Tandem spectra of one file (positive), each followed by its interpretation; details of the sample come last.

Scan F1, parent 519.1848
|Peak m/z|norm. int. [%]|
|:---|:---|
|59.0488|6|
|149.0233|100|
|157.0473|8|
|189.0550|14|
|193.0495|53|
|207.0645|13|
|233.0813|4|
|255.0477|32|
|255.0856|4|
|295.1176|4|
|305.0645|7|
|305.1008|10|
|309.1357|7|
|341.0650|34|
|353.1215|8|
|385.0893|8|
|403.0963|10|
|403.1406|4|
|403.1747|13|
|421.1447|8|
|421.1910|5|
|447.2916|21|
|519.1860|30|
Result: Best ion formula, uncertain: C26H31O11+. Observed at 13.9 min.
Peaks:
519.1860: C26H31O11+ (precursor)
403.1747: C22H27O7+
341.0650: C18H13O7+
305.1008: C16H17O6+
305.0645: C15H13O7+
255.0856: C12H15O6+
207.0645: C11H11O4+
193.0495: C10H9O4+
189.0550: C11H9O3+
149.0233: C8H5O3+
59.0488: C3H7O+

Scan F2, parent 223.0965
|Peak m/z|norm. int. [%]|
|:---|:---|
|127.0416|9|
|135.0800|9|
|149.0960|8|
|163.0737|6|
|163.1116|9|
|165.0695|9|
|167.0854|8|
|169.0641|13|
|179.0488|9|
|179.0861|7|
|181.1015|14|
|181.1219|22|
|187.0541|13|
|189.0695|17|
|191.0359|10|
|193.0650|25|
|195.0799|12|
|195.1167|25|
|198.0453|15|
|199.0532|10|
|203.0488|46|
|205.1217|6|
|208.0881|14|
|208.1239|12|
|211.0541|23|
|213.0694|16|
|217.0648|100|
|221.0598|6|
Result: Ion formula C12H15O4+; adduct and structure open. A better scan would help confirm this. Observed at 14.1 min.

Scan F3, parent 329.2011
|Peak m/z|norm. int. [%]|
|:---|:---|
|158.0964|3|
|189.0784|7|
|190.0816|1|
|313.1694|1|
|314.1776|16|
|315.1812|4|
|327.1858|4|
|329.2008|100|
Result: Best ion formula, uncertain: C23H25N2+. Observed at 14.1 min.
Peaks:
329.2008: C23H25N2+ (precursor)
314.1776: C22H22N2+•
313.1694: C22H21N2+
158.0964: C11H12N+

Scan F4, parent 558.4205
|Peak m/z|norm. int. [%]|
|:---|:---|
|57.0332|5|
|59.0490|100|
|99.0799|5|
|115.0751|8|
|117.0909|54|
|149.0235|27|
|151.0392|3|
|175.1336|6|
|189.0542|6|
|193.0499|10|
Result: [M+NH4]+ of C27H56O10, probably PPG (9), CC(O)COC(C)COC(C)COC(C)COC(C)COC(C)COC(C)COC(C)COC(C)CO. Observed at 14.2 min.
Peaks:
193.0499: C10H9O4+
189.0542: C11H9O3+
175.1336: C9H19O3+
149.0235: C8H5O3+
117.0909: C6H13O2+
115.0751: C6H11O2+
99.0799: C6H11O+
59.0490: C3H7O+
57.0332: C3H5O+
Candidates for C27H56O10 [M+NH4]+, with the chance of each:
PPG (9), CC(O)COC(C)COC(C)COC(C)COC(C)COC(C)COC(C)COC(C)COC(C)CO (86%)
other (14%)

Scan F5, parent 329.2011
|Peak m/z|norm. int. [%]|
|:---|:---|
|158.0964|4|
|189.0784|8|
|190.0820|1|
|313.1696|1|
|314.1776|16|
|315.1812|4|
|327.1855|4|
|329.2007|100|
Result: Best ion formula, uncertain: C23H25N2+. Observed at 14.3 min.
Peaks:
329.2007: C23H25N2+ (precursor)
314.1776: C22H22N2+•
313.1696: C22H21N2+
158.0964: C11H12N+

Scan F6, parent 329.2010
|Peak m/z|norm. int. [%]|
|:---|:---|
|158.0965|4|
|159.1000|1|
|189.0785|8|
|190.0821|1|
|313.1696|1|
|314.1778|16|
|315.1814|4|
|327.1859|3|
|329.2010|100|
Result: Best ion formula, uncertain: C23H25N2+. Observed at 14.3 min.
Peaks:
329.2010: C23H25N2+ (precursor)
314.1778: C22H22N2+•
313.1696: C22H21N2+
158.0965: C11H12N+

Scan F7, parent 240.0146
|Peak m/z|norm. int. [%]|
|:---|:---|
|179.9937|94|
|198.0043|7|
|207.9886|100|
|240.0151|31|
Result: [M+H]+ of C10H9NO2S2, probably methyl 2-(1,3-benzothiazol-2-ylsulfanyl)acetate, COC(=O)CSc1nc2ccccc2s1. Observed at 14.3 min.
Peaks:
240.0151: C10H10NO2S2+ (precursor)
207.9886: C9H6NOS2+
198.0043: C8H8NOS2+
179.9937: C8H6NS2+
Candidates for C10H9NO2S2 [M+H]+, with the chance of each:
methyl 2-(1,3-benzothiazol-2-ylsulfanyl)acetate, COC(=O)CSc1nc2ccccc2s1 (80%)
other (20%)

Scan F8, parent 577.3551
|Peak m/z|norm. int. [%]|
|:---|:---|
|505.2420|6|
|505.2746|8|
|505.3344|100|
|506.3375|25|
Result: C27H54NaO11+; most likely C27H54O11 as [M+Na]+. No structure assigned. A better scan would help confirm this. Observed at 14.3 min.
Peaks:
505.3344: C24H50NaO9+
Candidates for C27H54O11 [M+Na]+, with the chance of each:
CC(O)COC(C)COC(C)COC(C)COC(C)COC(C)COC(C)COC(C)COCCC(=O)O (22%)
CC(CO)OCC(C)OCC(C)OCC(C)OCC(C)OCC(C)OCC(C)OCC(C)OCCC(=O)O (in silico) (4%)
other (74%)

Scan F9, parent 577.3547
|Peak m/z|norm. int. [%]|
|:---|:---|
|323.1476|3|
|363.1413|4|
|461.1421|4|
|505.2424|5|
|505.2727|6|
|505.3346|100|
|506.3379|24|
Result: C27H54NaO11+; most likely C27H54O11 as [M+Na]+. No structure assigned. A better scan would help confirm this. Observed at 14.3 min.
Peaks:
505.3346: C24H50NaO9+
Candidates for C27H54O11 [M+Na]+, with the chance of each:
CC(O)COC(C)COC(C)COC(C)COC(C)COC(C)COC(C)COC(C)COCCC(=O)O (22%)
CC(CO)OCC(C)OCC(C)OCC(C)OCC(C)OCC(C)OCC(C)OCC(C)OCCC(=O)O (in silico) (4%)
other (74%)

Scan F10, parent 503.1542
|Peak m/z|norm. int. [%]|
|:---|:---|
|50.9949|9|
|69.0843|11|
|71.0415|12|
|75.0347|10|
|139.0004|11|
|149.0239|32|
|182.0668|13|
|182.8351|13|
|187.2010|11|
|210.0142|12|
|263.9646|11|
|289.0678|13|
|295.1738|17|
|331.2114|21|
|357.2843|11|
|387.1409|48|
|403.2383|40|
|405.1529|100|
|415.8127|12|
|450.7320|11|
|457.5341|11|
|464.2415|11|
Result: Ion formula C25H27O11+; adduct and structure open. A better scan would help confirm this. Observed at 14.4 min.

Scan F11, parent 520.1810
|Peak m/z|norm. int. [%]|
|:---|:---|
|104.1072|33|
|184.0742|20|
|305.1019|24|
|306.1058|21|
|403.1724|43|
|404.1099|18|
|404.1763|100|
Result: Best ion formula, uncertain: C25H30NO11+. Another ion of the same compound would help confirm this. Observed at 14.4 min.

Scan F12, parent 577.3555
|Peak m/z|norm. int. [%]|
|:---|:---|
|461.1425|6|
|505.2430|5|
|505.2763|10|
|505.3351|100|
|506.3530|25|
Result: C27H54NaO11+; most likely C27H54O11 as [M+Na]+. No structure assigned. A better scan would help confirm this. Observed at 14.5 min.
Candidates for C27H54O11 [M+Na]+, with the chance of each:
CC(O)COC(C)COC(C)COC(C)COC(C)COC(C)COC(C)COC(C)COCCC(=O)O (23%)
CCCCCCCCOCCOCCOCCOCCOCCOCCOCCOCCOCCC(=O)O (22%)
other (55%)

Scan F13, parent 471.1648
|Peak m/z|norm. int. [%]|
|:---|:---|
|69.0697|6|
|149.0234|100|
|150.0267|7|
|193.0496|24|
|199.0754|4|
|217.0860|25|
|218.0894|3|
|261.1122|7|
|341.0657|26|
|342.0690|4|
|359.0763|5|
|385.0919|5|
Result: Best ion formula, uncertain: C25H27O9+. Another ion of the same compound would help confirm this. Observed at 14.5 min.
Peaks:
385.0919: C20H17O8+
359.0763: C18H15O8+
341.0657: C18H13O7+
261.1122: C15H17O4+
217.0860: C13H13O3+
199.0754: C13H11O2+
193.0496: C10H9O4+
149.0234: C8H5O3+
69.0697: C5H9+

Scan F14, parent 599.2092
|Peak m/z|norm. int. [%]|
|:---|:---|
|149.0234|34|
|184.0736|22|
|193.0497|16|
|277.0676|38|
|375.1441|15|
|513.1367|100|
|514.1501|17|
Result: Best ion formula, uncertain: C29H36NaO12+. Observed at 14.6 min.
Peaks:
513.1367: C24H26NaO11+
375.1441: C20H23O7+
277.0676: C12H14NaO6+
193.0497: C10H9O4+
184.0736: C9H12O4+•
149.0234: C8H5O3+

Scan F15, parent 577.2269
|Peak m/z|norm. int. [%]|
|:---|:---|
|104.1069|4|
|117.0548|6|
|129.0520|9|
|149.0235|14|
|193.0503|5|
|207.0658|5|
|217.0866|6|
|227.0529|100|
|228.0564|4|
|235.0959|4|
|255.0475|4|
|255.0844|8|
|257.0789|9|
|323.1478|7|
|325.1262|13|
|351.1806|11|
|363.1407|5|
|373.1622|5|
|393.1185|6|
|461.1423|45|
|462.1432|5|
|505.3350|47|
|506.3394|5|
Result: C27H38NaO12+; most likely C27H38O12 as [M+Na]+. No structure assigned. A better scan would help confirm this. Observed at 14.6 min.
Peaks:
461.1423: C21H26NaO10+
393.1185: C19H21O9+
373.1622: C19H26NaO6+
363.1407: C17H24NaO7+
351.1806: C19H27O6+
325.1262: C14H22NaO7+
323.1478: C17H23O6+
257.0789: C13H14NaO4+
255.0844: C10H16NaO6+
227.0529: C8H12NaO6+
217.0866: C13H13O3+
207.0658: C11H11O4+
193.0503: C10H9O4+
149.0235: C8H5O3+
129.0520: C4H10NaO3+
117.0548: C5H9O3+

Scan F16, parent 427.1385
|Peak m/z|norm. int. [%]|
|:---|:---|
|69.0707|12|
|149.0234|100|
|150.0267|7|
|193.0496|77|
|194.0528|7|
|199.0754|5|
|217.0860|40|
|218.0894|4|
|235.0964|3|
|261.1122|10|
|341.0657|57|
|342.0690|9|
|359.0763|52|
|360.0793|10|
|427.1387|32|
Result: C23H23O8+; most likely C23H22O8 as [M+H]+. No structure assigned. Observed at 14.8 min.
Peaks:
427.1387: C23H23O8+ (precursor)
359.0763: C18H15O8+
341.0657: C18H13O7+
261.1122: C15H17O4+
217.0860: C13H13O3+
199.0754: C13H11O2+
193.0496: C10H9O4+
149.0234: C8H5O3+
69.0707: C5H9+

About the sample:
Source given for the study: environmental samples
Mass spectrometer: Q Exactive
Preparation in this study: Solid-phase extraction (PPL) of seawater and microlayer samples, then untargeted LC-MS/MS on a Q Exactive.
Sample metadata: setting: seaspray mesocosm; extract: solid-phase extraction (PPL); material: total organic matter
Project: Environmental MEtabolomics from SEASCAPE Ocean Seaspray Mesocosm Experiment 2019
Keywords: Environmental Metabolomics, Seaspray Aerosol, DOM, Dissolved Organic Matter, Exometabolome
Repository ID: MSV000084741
